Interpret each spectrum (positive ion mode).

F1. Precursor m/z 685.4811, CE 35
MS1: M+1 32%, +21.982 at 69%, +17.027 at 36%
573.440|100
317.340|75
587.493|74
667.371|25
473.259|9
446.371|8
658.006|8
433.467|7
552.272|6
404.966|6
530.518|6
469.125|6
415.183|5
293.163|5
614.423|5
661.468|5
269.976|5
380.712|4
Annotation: Best ion formula, uncertain: C38H70O8P+. A better scan would help confirm this. It comes off at 2221 s.

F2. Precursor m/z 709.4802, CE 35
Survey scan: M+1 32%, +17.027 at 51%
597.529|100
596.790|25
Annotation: Best ion formula, uncertain: C40H70O8P+. A better scan would help confirm this. Much of the strong signal is not assigned to this ion. It comes off at 2320 s.

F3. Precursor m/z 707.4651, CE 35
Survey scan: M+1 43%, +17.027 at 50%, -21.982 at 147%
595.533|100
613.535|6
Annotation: Best ion formula, uncertain: C38H69NaO8P+. Another ion of the same compound would help confirm this. Much of the strong signal is not assigned to this ion. It comes off at 2368 s.

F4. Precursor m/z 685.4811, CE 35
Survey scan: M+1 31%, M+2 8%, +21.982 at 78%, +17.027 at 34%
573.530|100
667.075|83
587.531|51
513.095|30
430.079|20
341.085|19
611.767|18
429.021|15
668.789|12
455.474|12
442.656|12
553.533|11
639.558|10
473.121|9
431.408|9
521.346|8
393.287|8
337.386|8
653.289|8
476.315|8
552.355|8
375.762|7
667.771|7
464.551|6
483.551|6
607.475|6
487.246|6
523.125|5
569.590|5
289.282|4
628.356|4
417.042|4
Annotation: Best ion formula, uncertain: C38H70O8P+. A better scan would help confirm this. Much of the strong signal is not assigned to this ion. It comes off at 2369 s.

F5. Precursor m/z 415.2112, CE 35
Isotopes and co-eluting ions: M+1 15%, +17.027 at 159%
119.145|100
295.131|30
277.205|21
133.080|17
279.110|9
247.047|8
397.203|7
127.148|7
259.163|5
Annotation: Best ion formula, uncertain: C24H31O6+. Another ion of the same compound would help confirm this. Much of the strong signal is not assigned to this ion. It comes off at 2429 s.

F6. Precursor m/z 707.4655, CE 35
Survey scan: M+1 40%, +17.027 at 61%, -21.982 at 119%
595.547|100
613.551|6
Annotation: Best ion formula, uncertain: C38H69NaO8P+. Another ion of the same compound would help confirm this. Much of the strong signal is not assigned to this ion. It comes off at 2474 s.

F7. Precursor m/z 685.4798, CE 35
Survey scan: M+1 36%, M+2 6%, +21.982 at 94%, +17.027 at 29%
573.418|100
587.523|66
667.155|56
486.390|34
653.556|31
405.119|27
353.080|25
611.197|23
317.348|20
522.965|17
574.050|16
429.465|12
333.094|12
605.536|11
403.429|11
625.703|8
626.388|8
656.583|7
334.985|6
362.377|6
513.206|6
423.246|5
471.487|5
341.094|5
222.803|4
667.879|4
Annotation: Best ion formula, uncertain: C38H70O8P+. A better scan would help confirm this. Much of the strong signal is not assigned to this ion. It comes off at 2499 s.

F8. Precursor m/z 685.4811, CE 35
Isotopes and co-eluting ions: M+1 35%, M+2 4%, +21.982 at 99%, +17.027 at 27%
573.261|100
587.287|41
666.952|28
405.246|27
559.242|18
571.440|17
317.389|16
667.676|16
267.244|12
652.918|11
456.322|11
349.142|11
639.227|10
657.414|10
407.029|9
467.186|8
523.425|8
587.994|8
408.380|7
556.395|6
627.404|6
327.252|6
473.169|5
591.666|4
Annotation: Best ion formula, uncertain: C38H70O8P+. A better scan would help confirm this. Much of the strong signal is not assigned to this ion. It comes off at 2541 s.

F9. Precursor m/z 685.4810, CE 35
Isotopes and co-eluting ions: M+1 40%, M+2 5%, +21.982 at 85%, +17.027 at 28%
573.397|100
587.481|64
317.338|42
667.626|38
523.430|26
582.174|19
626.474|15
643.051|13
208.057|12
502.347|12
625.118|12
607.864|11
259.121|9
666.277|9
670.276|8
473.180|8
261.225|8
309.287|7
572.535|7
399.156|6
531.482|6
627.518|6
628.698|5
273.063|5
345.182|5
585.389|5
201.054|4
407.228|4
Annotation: A weak lead: PA 35:3, C38H69O8P, [M+H]+. A better scan would help confirm this. It comes off at 2663 s.
Peak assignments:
587.481 C34H68O5P+ (loss of C4H2O3)
585.389 C32H58O7P+
573.397 C31H58O7P+
531.482 C35H63O3+
523.430 C32H60O3P+

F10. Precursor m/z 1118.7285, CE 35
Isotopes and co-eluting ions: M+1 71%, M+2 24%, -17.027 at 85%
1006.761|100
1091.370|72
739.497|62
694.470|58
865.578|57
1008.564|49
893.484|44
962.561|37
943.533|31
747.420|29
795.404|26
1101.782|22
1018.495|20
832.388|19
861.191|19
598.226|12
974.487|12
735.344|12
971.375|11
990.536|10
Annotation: Best ion formula, uncertain: C60H96N9O11+. Another ion of the same compound would help confirm this. It comes off at 2687 s.
Peak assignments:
962.561 C51H76N7O11+
893.484 C45H65N8O11+
795.404 C39H55N8O10+

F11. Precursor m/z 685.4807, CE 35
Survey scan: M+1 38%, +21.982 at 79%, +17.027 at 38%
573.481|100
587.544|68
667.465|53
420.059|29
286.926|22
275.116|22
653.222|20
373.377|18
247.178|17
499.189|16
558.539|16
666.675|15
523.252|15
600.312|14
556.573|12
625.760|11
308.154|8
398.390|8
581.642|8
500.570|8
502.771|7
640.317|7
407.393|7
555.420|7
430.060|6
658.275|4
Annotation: Best ion formula, uncertain: C38H70O8P+. A better scan would help confirm this. Much of the strong signal is not assigned to this ion. It comes off at 2713 s.

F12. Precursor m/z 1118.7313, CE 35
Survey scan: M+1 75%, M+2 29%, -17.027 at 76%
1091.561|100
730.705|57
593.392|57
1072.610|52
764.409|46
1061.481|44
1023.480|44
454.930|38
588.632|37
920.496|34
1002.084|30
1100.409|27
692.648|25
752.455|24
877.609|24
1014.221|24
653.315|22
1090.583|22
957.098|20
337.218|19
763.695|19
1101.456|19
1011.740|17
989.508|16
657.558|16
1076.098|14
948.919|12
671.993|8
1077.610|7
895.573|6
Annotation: Best ion formula, uncertain: C60H96N9O11+. Another ion of the same compound would help confirm this. Much of the strong signal is not assigned to this ion. It comes off at 2718 s.

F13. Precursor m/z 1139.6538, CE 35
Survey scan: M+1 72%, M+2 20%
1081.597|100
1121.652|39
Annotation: Likely Aureobasidin A, CCC(C)C1NC(=O)C2CCCN2C(=O)C(Cc2ccccc2)N(C)C(=O)C(Cc2ccccc2)NC(=O)C(C(C)C)N(C)C(=O)C(C(C)CC)OC(=O)C(C(C)(C)O)N(C)C(=O)C(CC(C)C)NC(=O)C(C(C)C)N(C)C1=O or a close isomer (C60H92N8O11, [M+K]+). Another ion of the same compound would help confirm this. It comes off at 2742 s.
Peak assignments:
1121.652 C60H90KN8O10+ (loss of H2O)
1081.597 C58H86KN6O11+ (loss of C2H6N2)

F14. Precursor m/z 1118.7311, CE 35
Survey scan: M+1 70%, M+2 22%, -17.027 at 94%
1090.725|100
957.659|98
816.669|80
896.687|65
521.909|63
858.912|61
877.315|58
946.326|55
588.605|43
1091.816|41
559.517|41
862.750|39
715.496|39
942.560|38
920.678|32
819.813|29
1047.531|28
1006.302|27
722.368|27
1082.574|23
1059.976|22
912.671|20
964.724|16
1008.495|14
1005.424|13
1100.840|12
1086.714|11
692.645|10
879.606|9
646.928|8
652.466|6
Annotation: Best ion formula, uncertain: C60H96N9O11+. Another ion of the same compound would help confirm this. It comes off at 2747 s.

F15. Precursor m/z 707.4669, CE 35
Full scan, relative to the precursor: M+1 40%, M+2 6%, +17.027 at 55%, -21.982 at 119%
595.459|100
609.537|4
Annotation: A weak lead: PA 35:3, C38H69O8P, [M+Na]+. Another ion of the same compound would help confirm this. It comes off at 2779 s.

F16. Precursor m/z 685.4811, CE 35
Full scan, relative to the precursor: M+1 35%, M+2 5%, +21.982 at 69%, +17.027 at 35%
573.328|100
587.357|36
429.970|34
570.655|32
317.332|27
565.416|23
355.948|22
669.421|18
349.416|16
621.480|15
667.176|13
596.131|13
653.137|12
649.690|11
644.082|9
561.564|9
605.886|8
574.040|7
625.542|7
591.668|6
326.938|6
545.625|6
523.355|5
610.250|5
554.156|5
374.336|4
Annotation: Best ion formula, uncertain: C38H70O8P+. A better scan would help confirm this. Much of the strong signal is not assigned to this ion. It comes off at 2795 s.

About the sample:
Study organism: Brassica oleracea var. capitata
MS platform: LTQ-FT (Thermo Fisher Scientific)
Sample metadata: cultivar: Satsukiou; tissue: leaf; organism: Brassica oleracea var. capitata
Data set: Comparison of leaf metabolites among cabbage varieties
